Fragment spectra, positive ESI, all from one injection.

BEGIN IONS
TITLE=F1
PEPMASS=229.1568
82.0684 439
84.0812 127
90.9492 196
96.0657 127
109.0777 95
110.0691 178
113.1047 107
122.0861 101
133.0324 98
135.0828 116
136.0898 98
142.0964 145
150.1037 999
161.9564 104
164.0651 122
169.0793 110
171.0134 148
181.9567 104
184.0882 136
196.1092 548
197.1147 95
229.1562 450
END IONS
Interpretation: Tentative composition C11H21N2O3+. This scan alone may not settle the call. Observed at 138 s.

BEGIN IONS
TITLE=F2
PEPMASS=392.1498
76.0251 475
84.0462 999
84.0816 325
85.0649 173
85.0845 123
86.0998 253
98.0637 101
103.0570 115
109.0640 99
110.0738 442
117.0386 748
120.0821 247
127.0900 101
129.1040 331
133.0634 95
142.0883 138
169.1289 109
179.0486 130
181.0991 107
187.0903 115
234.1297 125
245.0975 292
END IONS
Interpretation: Tentative composition C19H26N3O2S2+. This scan alone may not settle the call. Observed at 139 s.
Fragment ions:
  m/z 187.0903 C8H15N2OS+
  m/z 179.0486 C13H7O+
  m/z 129.1040 C6H13N2O+
  m/z 120.0821 C8H10N+
  m/z 117.0386 C5H9OS+
  m/z 109.0640 C7H9O+
  m/z 103.0570 C5H11S+
  m/z 85.0649 C5H9O+
  m/z 84.0816 C5H10N+

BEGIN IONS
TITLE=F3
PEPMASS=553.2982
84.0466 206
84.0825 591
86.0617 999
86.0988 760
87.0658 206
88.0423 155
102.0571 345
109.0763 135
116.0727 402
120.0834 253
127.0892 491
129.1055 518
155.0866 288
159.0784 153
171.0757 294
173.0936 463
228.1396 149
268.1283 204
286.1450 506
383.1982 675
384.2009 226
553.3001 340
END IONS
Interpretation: Low-mass fragments fit 155.0866 C12H11+, 109.0763 C6H9N2+, 86.0617 C4H8NO+, 84.0825 C5H10N+. Often a marker: 84.0825 (lysine or pipecolate immonium); isomers are possible. No confident formula. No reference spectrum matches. Observed at 141 s.

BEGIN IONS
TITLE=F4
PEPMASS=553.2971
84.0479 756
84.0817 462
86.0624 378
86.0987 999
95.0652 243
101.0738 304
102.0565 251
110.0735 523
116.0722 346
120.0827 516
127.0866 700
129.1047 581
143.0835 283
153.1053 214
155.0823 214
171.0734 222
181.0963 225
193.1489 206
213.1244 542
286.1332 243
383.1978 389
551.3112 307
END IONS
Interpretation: Low-mass fragments fit 116.0722 C5H10NO2+, 102.0565 C4H8NO2+, 84.0817 C5H10N+. Often a marker: 84.0817 (lysine or pipecolate immonium); isomers are possible. No confident formula. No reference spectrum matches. Observed at 143 s.

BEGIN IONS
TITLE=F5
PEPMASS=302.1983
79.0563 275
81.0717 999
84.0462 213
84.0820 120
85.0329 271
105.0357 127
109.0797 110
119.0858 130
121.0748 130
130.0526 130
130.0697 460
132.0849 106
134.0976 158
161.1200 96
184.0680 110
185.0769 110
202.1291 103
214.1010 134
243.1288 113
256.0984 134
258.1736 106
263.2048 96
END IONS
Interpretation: Composition C15H28NO5+; not identified further. This scan alone may not settle the call. Some main peaks are unassigned, so the spectrum may be mixed. Observed at 146 s.

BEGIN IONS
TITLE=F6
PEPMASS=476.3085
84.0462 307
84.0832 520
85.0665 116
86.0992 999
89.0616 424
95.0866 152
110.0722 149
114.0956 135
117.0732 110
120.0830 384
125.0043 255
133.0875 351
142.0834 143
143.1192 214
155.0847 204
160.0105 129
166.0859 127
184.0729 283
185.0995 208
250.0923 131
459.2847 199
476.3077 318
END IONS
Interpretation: Tentative composition C20H46NO11+. This scan alone may not settle the call. Some main peaks are unassigned, so the spectrum may be mixed. Observed at 147 s.

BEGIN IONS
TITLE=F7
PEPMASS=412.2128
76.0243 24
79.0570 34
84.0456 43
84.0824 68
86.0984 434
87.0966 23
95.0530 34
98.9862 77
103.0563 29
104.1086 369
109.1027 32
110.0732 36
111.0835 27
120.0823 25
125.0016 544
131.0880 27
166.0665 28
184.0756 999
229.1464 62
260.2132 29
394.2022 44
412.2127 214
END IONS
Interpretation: A weak lead: LPC 9:1;O, C17H34NO8P, [M+H]+. Observed at 147 s.
Fragment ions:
  m/z 412.2127 C17H35NO8P+ precursor
  m/z 394.2022 C17H33NO7P+ loss of H2O
  m/z 184.0756 C12H10NO+
  m/z 125.0016 C2H6O4P+
  m/z 104.1086 C5H14NO+
  m/z 84.0824 C5H10N+
  m/z 84.0456 C4H6NO+

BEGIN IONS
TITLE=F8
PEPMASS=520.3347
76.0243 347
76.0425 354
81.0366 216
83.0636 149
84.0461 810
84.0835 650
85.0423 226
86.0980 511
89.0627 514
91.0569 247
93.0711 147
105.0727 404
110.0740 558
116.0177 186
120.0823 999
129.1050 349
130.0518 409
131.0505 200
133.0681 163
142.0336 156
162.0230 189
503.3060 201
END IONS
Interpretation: Tentative composition C22H50NO12+. This scan alone may not settle the call. Some main peaks are unassigned, so the spectrum may be mixed. Observed at 148 s.

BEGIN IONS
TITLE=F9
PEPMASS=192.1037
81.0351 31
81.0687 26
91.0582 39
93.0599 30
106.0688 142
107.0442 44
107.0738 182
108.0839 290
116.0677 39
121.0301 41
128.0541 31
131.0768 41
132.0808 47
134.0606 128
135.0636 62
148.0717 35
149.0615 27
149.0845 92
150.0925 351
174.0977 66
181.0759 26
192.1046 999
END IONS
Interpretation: Neutral losses: C2H2O to 150.0925. Low-mass fragments fit 81.0351 C5H5O+. No confident formula. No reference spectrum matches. Observed at 150 s.

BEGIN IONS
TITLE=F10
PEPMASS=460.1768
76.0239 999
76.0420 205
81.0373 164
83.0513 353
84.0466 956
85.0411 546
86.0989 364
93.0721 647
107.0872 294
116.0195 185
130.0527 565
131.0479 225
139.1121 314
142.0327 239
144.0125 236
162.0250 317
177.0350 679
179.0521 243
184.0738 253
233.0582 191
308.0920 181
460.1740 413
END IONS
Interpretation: Tentative composition C19H30N3O8S+. Observed at 151 s.
Candidates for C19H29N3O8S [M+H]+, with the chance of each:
  CCC=CC=CC(CC(=O)O)SCC(NC(=O)CCC(N)C(=O)O)C(=O)NCC(=O)O (in silico), p=10%
  none of these, p=90%
Fragment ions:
  m/z 460.1740 C19H30N3O8S+ precursor
  m/z 184.0738 C4H14N3O3S+
  m/z 179.0521 C10H11OS+
  m/z 142.0327 C6H8NOS+
  m/z 139.1121 C9H15O+
  m/z 107.0872 C8H11+
  m/z 85.0411 C3H5N2O+

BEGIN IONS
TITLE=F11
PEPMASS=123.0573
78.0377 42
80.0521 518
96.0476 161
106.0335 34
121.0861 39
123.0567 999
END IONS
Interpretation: Neutral losses: HCN to 96.0476, HNCO to 80.0521. No confident formula. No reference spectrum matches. Observed at 151 s.

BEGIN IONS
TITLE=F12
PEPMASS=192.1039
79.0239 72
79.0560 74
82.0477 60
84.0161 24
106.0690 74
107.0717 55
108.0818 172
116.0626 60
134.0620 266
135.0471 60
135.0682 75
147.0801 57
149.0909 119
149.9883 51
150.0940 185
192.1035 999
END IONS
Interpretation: Composition C11H14NO2+; not identified further. This scan alone may not settle the call. Observed at 152 s.

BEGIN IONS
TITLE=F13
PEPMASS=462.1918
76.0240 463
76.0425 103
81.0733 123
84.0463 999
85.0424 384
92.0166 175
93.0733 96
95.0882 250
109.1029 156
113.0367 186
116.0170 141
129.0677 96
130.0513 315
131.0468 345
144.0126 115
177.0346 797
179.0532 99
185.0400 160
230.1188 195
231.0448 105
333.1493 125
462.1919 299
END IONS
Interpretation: Ion C19H32N3O8S+, likely [M+H]+ of C19H31N3O8S; structure open. Likely class: Carboxylic acids and derivatives. Observed at 153 s.
Candidates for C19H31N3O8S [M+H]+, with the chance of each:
  CCCCCC1OC(=O)CC1SCC(NC(=O)CCC(N)C(=O)O)C(=O)NCC(=O)O (in silico), p=8%
  CCCCC=CC(CC(=O)O)SCC(NC(=O)CCC(N)C(=O)O)C(=O)NCC(=O)O (in silico), p=3%
  none of these, p=89%
Fragment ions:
  m/z 333.1493 C14H25N2O5S+
  m/z 230.1188 C14H16NO2+
  m/z 179.0532 C10H11OS+
  m/z 131.0468 C4H7N2O3+
  m/z 130.0513 C5H8NO3+
  m/z 116.0170 C4H6NOS+
  m/z 109.1029 C8H13+
  m/z 92.0166 C2H6NOS+

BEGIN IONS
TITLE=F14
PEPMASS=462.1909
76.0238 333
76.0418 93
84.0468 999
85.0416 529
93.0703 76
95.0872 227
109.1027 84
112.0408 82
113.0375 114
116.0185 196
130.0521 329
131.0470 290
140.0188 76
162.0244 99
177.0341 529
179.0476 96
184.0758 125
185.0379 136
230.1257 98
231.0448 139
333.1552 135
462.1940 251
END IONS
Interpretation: Ion C19H32N3O8S+, likely [M+H]+ of C19H31N3O8S; structure open. Observed at 153 s.

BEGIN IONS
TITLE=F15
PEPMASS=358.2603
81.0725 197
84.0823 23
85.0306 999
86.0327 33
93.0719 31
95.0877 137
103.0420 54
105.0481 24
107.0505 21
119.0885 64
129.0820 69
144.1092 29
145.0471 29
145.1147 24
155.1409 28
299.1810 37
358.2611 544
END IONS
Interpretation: Tentative composition C19H36NO5+. This scan alone may not settle the call. Some main peaks are unassigned, so the spectrum may be mixed. Observed at 165 s.

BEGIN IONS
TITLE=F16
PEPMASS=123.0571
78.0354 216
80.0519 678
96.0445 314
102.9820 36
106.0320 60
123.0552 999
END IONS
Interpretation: Neutral losses: HNCO to 80.0519, CH3NO to 78.0354. No confident formula. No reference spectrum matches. Observed at 166 s.

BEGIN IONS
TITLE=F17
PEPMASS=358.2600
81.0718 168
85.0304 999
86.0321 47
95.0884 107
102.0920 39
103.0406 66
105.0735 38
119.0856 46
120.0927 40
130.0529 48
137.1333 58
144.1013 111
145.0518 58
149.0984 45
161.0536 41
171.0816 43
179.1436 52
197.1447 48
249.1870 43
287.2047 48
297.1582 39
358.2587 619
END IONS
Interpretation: Tentative composition C19H36NO5+. This scan alone may not settle the call. Some main peaks are unassigned, so the spectrum may be mixed. Observed at 166 s.

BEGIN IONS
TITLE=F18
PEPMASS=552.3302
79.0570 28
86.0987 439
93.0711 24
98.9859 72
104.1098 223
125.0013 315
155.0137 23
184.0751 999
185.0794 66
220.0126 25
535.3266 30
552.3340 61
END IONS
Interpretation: A weak lead: PC 18:1;O, C26H50NO9P, [M+H]+. Observed at 168 s.
Fragment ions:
  m/z 552.3340 C26H51NO9P+ precursor
  m/z 125.0013 C2H6O4P+
  m/z 98.9859 H4O4P+

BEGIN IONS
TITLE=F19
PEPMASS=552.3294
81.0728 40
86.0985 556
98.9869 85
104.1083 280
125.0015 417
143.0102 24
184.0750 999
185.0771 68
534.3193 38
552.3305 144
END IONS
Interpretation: A weak lead: PC 18:1;O, C26H50NO9P, [M+H]+. Observed at 170 s.
Fragment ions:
  m/z 552.3305 C26H51NO9P+ precursor
  m/z 125.0015 C2H6O4P+
  m/z 104.1083 C5H14NO+

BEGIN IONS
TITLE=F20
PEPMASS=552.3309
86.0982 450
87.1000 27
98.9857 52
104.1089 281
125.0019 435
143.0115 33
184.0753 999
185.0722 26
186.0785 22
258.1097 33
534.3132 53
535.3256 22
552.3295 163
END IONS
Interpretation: A weak lead: PC 18:1;O, C26H50NO9P, [M+H]+. Observed at 171 s.
Fragment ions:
  m/z 552.3295 C26H51NO9P+ precursor
  m/z 98.9857 H4O4P+
  m/z 86.0982 C5H12N+

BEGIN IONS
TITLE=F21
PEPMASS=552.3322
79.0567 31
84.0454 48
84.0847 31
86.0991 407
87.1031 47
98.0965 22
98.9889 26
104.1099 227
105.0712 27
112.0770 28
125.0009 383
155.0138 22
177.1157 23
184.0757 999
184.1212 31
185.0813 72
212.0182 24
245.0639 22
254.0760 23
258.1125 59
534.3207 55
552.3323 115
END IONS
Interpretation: A weak lead: PC 18:1;O, C26H50NO9P, [M+H]+. Observed at 173 s.
Fragment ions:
  m/z 552.3323 C26H51NO9P+ precursor
  m/z 534.3207 C26H49NO8P+ loss of H2O
  m/z 184.0757 C12H10NO+
  m/z 125.0009 C2H6O4P+
  m/z 84.0454 C4H6NO+

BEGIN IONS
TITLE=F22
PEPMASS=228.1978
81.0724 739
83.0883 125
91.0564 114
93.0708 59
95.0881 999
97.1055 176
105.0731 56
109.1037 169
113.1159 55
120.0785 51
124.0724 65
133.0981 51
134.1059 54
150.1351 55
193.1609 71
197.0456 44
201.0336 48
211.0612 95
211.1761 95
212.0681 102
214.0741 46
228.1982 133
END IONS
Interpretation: Composition C13H26NO2+; not identified further. This scan alone may not settle the call. Some main peaks are unassigned, so the spectrum may be mixed. Observed at 178 s.

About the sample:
Species: Mus musculus
Instrument: maXis
Study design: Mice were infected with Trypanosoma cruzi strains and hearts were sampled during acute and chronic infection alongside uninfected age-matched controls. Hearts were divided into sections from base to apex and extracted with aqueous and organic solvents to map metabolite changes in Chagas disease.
Material: heart tissue
Health: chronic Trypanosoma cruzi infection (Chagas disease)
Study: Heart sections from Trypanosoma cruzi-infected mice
